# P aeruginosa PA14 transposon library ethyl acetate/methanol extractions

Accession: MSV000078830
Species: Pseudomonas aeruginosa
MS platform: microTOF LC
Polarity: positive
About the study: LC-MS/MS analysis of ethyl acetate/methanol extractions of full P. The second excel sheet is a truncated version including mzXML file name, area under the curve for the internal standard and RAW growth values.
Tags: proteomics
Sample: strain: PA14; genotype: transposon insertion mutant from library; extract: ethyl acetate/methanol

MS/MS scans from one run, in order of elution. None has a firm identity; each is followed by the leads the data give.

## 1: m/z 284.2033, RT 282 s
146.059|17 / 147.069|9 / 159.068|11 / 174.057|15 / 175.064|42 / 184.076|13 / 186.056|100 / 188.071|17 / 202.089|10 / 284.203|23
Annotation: Best ion formula, uncertain: C19H26NO+. This scan alone may not settle the call. Much of the strong signal is not assigned to this ion.

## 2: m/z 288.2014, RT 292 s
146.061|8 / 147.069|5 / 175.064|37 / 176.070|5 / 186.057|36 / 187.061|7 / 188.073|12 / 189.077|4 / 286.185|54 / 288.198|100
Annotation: Probably not a sample metabolite as such: calcium adduct ion, CaC17H30N+.

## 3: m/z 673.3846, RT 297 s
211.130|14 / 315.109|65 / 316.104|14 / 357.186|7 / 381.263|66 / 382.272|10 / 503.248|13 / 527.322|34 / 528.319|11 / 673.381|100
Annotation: Tentatively Rha-Rha-C10-C10, CCCCCCCC(CC(=O)O)OC(=O)CC(CCCCCCC)OC1OC(C)C(O)C(O)C1OC1OC(C)C(O)C(O)C1O or a related isomer (C32H58O13, [M+Na]+). Likely class: Fatty Acyls.
Fragment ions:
673.381 precursor
315.109 C14H19O8+
211.130 C10H20NaO3+
Structure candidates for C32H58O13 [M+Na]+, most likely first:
Rha-Rha-C10-C10, CCCCCCCC(CC(=O)O)OC(=O)CC(CCCCCCC)OC1OC(C)C(O)C(O)C1OC1OC(C)C(O)C(O)C1O 0.62
CCCCCCCC(CC(=O)O)OC(=O)CC(CCCCCCC)OC1OC(C)C(O)C(OC2OC(C)C(O)C(O)C2O)C1O 0.06
CCCCCCCC(CC(=O)O)OC(=O)CC(CCCCCCC)OC1(OC2OC(C)C(O)C(O)C2O)COC(C)C(O)C1O 0.05
CCCCCC(C)C(CC(=O)O)OC(=O)CC(OC1OC(C)C(O)C(O)C1OC1OC(C)C(O)C(O)C1O)C(C)CCCCC 0.04
other 0.23

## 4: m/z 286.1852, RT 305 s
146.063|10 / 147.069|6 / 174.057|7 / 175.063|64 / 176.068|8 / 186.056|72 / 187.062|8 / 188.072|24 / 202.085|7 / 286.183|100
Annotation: Probably not a sample metabolite as such: calcium adduct ion, CaC15H29NNa+.

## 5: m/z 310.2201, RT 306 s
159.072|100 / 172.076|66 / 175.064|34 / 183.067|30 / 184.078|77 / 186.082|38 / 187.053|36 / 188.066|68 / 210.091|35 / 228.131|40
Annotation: Best ion formula, uncertain: C21H28NO+. This scan alone may not settle the call. Much of the strong signal is not assigned to this ion.

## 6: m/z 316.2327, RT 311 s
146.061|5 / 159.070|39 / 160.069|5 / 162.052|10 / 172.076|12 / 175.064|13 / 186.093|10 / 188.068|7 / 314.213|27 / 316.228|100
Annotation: Best ion formula, uncertain: C20H30NO2+.
Fragment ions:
316.228 precursor
188.068 C11H10NO2+ (C9H20 lost)
186.093 C12H12NO+ (C8H18O lost)
172.076 C11H10NO+ (C9H20O lost)
146.061 C9H8NO+ (C11H22O lost)

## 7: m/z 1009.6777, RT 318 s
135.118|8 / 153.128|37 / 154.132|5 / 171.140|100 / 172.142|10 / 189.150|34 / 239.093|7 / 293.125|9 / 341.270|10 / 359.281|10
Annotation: The ion is C52H97O18+. Another ion of the same compound would help confirm this. Much of the strong signal is not assigned to this ion.

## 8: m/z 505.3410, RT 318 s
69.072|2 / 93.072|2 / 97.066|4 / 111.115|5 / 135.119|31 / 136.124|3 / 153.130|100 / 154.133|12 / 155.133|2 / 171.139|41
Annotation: Likely Rha-C10-C10, CCCCCCCC(CC(=O)O)OC(=O)CC(CCCCCCC)OC1OC(C)C(O)C(O)C1O or a close isomer (C26H48O9, [M+H]+). Much of the strong signal is not assigned to this ion.

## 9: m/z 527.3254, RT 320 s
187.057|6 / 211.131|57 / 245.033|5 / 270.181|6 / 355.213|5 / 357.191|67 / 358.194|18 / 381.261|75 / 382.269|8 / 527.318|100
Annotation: Tentatively Rha-C10-C10, CCCCCCCC(CC(=O)O)OC(=O)CC(CCCCCCC)OC1OC(C)C(O)C(O)C1O or a related isomer (C26H48O9, [M+Na]+). This scan alone may not settle the call.
Fragment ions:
527.318 precursor
381.261 C20H38NaO5+ (C6H10O4 lost)
187.057 C6H12NaO5+
Structure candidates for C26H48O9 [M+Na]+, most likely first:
Rha-C10-C10, CCCCCCCC(CC(=O)O)OC(=O)CC(CCCCCCC)OC1OC(C)C(O)C(O)C1O 0.53
other 0.47

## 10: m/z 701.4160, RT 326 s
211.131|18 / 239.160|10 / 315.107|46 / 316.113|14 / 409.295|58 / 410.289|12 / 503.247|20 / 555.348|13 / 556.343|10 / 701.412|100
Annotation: Ion C34H62NaO13+, likely [M+Na]+ of C34H62O13; structure open.
Fragment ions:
701.412 precursor
555.348 C28H52NaO9+ (C6H10O4 lost)
239.160 C12H24NaO3+
Structure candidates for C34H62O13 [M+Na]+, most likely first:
CCCCCCCCCC(CC(=O)O)OC(=O)CC(CCCCCCC)OC1OC(C)C(O)C(O)C1OC1OC(C)C(O)C(O)C1O 0.30
other 0.70

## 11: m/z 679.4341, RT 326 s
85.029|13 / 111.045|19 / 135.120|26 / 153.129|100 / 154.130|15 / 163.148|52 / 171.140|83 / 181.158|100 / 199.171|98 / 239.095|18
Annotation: Tentatively CCCCCCCCCC(CC(=O)OC(CCCCCCC)CC(=O)O)OC1OC(C)C(O)C(O)C1OC1OC(C)C(O)C(O)C1O or a related isomer (C34H62O13, [M+H]+).
Fragment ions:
199.171 C12H23O2+
181.158 C12H21O+
171.140 C10H19O2+
163.148 C12H19+
153.129 C10H17O+
111.045 C6H7O2+
85.029 C4H5O2+
Structure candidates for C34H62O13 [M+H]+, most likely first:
CCCCCCCCCC(CC(=O)OC(CCCCCCC)CC(=O)O)OC1OC(C)C(O)C(O)C1OC1OC(C)C(O)C(O)C1O 0.18
CCCCCCCCCC(CC(=O)O)OC(=O)CC(CCCCCCC)OC1OC(C)C(O)C(O)C1OC1OC(C)C(O)C(O)C1O 0.14
other 0.68

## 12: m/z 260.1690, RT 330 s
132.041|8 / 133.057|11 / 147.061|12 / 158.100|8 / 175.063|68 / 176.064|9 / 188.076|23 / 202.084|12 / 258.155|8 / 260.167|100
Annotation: Probably not a sample metabolite as such: calcium adduct ion, CaC15H26N+. This scan alone may not settle the call.

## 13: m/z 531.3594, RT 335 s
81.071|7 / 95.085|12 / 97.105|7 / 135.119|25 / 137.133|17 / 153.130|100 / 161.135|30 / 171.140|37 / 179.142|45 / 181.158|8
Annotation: Best ion formula, uncertain: C28H51O9+. This scan alone may not settle the call. Much of the strong signal is not assigned to this ion.

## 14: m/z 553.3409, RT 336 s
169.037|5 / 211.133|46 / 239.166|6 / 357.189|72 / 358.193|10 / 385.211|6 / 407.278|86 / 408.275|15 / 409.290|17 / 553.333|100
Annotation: Ion C28H50NaO9+, likely [M+Na]+ of C28H50O9; structure open. Likely class: Fatty Acyls. This scan alone may not settle the call.
Fragment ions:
553.333 precursor
407.278 C22H40NaO5+ (C6H10O4 lost)
239.166 C14H23O3+
Structure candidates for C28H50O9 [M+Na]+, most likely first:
CCCCCCC=CCC(CC(=O)OC(CCCCCCC)CC(=O)O)OC1OC(C)C(O)C(O)C1O 0.16
CCCCCCCC=CC(CC(=O)O)OC(=O)CC(CCCCCCC)OC1OC(C)C(O)C(O)C1O (in silico) 0.05
other 0.79

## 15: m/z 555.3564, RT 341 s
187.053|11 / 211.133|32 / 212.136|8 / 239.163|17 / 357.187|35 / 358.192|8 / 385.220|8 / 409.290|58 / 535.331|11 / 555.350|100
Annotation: Tentatively CCCCCCCCCC(CC(=O)O)OC(=O)CC(CCCCCCC)OC1OC(C)C(O)C(O)C1O or a related isomer (C28H52O9, [M+Na]+).
Fragment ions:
409.290 C22H42NaO5+ (C6H10O4 lost)
Structure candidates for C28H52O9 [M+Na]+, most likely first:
CCCCCCCCCC(CC(=O)O)OC(=O)CC(CCCCCCC)OC1OC(C)C(O)C(O)C1O 0.41
CCCCCCCCCC(CC(=O)OC(CCCCCCC)CC(=O)O)OC1OC(C)C(O)C(O)C1O 0.14
other 0.45

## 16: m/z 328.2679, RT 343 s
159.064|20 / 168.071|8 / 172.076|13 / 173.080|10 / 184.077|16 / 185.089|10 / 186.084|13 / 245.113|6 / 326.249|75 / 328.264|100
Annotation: Best ion formula, uncertain: C22H34NO+. This scan alone may not settle the call.

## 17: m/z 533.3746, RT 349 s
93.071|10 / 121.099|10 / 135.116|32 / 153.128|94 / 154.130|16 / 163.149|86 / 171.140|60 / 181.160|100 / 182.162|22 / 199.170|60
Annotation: Tentatively CCCCCCCCCC(CC(=O)OC(CCCCCCC)CC(=O)O)OC1OC(C)C(O)C(O)C1O or a related isomer (C28H52O9, [M+H]+).
Fragment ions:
199.170 C12H23O2+
181.160 C12H21O+
163.149 C12H19+
153.128 C10H17O+
135.116 C10H15+
93.071 C7H9+
Structure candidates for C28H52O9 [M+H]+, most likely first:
CCCCCCCCCC(CC(=O)OC(CCCCCCC)CC(=O)O)OC1OC(C)C(O)C(O)C1O 0.26
CCCCCCCCCC(CC(=O)O)OC(=O)CC(CCCCCCC)OC1OC(C)C(O)C(O)C1O 0.18
other 0.56

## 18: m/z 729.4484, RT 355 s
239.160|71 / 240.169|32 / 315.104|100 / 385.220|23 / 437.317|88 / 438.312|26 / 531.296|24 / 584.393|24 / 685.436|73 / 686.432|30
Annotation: Ion C36H66NaO13+, likely [M+Na]+ of C36H66O13; structure open. This scan alone may not settle the call.
Fragment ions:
531.296 C23H47O13+ (C13H19Na lost)
239.160 C12H24NaO3+
Structure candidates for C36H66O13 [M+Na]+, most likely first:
CCCCCCCCCCCC(CC(=O)OC(CCCCCCC)CC(=O)O)OC1OC(C)C(O)C(O)C1OC1OC(C)C(O)C(O)C1O (in silico) 0.14
other 0.86

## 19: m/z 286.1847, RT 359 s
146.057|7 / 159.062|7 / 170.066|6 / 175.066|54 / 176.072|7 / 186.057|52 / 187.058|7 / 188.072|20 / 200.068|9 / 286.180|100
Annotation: Probably not a sample metabolite as such: calcium adduct ion, CaC17H28N+.

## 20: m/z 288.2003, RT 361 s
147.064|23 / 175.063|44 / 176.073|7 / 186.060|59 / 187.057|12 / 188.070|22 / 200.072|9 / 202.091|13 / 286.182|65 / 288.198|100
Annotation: Probably not a sample metabolite as such: magnesium adduct ion, MgC14H29N2ONa+.

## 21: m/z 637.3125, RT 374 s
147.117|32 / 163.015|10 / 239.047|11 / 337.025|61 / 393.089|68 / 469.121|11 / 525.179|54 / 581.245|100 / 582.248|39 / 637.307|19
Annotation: Best ion formula, uncertain: C33H51O8P2+.
Fragment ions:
637.307 precursor
581.245 C29H43O8P2+ (C4H8 lost)
525.179 C25H35O8P2+ (C8H16 lost)
469.121 C21H27O8P2+ (C12H24 lost)
393.089 C15H23O8P2+
163.015 C5H8O4P+
147.117 C11H15+
Structure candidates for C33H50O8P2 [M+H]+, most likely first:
CC(C)(C)c1ccc(OP2(=O)OCC3(CO2)COP(=O)(Oc2ccc(C(C)(C)C)cc2C(C)(C)C)OC3)c(C(C)(C)C)c1 0.47
other 0.53

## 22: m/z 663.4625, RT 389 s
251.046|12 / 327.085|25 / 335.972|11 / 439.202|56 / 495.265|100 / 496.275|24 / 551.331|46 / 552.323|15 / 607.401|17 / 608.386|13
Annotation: Best ion formula, uncertain: C42H64O4P+. This scan alone may not settle the call.
Fragment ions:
551.331 C34H48O4P+ (C8H16 lost)
495.265 C30H40O4P+ (C12H24 lost)
439.202 C26H32O4P+
251.046 C12H12O4P+
Structure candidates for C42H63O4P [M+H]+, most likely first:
Tris(2,4-di-tert-butylphenyl)phosphate, CC(C)(C)c1ccc(OP(=O)(Oc2ccc(C(C)(C)C)cc2C(C)(C)C)Oc2ccc(C(C)(C)C)cc2C(C)(C)C)c(C(C)(C)C)c1 0.23
other 0.77

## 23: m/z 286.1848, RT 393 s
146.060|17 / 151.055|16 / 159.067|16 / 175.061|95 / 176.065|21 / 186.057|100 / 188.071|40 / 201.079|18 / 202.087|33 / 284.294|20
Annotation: Probably not a sample metabolite as such: calcium adduct ion, CaC15H29NNa+.

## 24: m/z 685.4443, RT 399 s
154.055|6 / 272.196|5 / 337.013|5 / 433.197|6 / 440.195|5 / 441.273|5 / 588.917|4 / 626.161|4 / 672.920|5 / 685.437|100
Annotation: Best ion formula, uncertain: C42H63NaO4P+. Another ion of the same compound would help confirm this.

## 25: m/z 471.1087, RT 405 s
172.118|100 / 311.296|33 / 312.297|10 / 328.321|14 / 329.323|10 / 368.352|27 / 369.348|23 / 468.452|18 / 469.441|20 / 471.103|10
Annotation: Best ion formula, uncertain: C26H16N4NaO4+. Another ion of the same compound would help confirm this. Much of the strong signal is not assigned to this ion.

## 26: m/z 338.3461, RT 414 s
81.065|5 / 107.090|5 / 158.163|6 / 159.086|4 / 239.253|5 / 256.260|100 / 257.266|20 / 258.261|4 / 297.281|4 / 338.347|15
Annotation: Best ion formula, uncertain: C22H44NO+. This scan alone may not settle the call. Much of the strong signal is not assigned to this ion.

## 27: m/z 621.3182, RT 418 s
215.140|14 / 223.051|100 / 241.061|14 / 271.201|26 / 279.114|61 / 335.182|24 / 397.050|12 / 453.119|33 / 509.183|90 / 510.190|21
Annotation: Best ion formula, uncertain: C33H51O7P2+.
Fragment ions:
509.183 C25H35O7P2+ (C8H16 lost)
453.119 C21H27O7P2+ (C12H24 lost)
241.061 C11H14O4P+
Structure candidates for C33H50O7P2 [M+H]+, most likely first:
CC(C)(C)c1ccc(OP2OCC3(CO2)COP(=O)(Oc2ccc(C(C)(C)C)cc2C(C)(C)C)OC3)c(C(C)(C)C)c1 0.28
other 0.72

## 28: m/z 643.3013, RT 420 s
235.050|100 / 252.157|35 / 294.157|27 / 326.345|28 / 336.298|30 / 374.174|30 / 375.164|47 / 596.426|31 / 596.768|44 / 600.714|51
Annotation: Best ion formula, uncertain: C33H50NaO7P2+. Another ion of the same compound would help confirm this.

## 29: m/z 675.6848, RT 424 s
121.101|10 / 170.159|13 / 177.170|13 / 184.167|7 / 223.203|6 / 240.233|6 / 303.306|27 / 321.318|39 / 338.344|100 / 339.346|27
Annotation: Best ion formula, uncertain: C44H87N2O2+. This scan alone may not settle the call.
Fragment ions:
338.344 C22H44NO+
321.318 C22H41O+
303.306 C22H39+
240.233 C15H30NO+
223.203 C15H27O+
121.101 C9H13+

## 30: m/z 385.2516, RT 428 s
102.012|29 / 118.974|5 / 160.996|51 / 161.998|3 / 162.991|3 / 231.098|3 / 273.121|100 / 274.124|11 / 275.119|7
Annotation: Ion C19H37N4S2+, likely [M+H]+ of C19H36N4S2; structure open.
Fragment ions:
273.121 C11H21N4S2+ (C8H16 lost)
118.974 C2H3N2S2+
Structure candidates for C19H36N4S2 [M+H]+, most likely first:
6-(dioctylamino)-1H-1,3,5-triazine-2,4-dithione, CCCCCCCCN(CCCCCCCC)c1nc(=S)[nH]c(=S)[nH]1 0.10
6-[bis(2-ethylhexyl)amino]-1H-1,3,5-triazine-2,4-dithione, CCCCC(CC)CN(CC(CC)CCCC)c1nc(=S)[nH]c(=S)[nH]1 0.06
other 0.84

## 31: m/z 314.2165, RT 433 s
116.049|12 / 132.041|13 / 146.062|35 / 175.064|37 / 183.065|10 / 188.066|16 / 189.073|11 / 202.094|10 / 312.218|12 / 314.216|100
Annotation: Likely metal adduct ion. This scan alone may not settle the call.

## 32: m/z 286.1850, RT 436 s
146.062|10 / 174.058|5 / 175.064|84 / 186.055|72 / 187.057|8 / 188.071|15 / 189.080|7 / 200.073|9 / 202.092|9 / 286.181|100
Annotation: Probably not a sample metabolite as such: calcium adduct ion, CaC17H28N+.

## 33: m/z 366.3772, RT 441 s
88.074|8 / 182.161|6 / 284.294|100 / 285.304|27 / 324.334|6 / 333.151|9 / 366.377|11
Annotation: Ion C24H48NO+, likely [M+H]+ of C24H47NO; structure open.
Fragment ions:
366.377 precursor
284.294 C18H38NO+ (C6H10 lost)
88.074 C4H10NO+
Structure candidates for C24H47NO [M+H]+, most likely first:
N-cyclohexyloctadecanamide, CCCCCCCCCCCCCCCCCC(=O)NC1CCCCC1 0.29
other 0.71

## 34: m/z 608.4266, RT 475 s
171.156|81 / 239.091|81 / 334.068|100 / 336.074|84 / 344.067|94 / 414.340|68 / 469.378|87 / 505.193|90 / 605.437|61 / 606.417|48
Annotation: Best ion formula, uncertain: C31H63NO8P+. This scan alone may not settle the call.
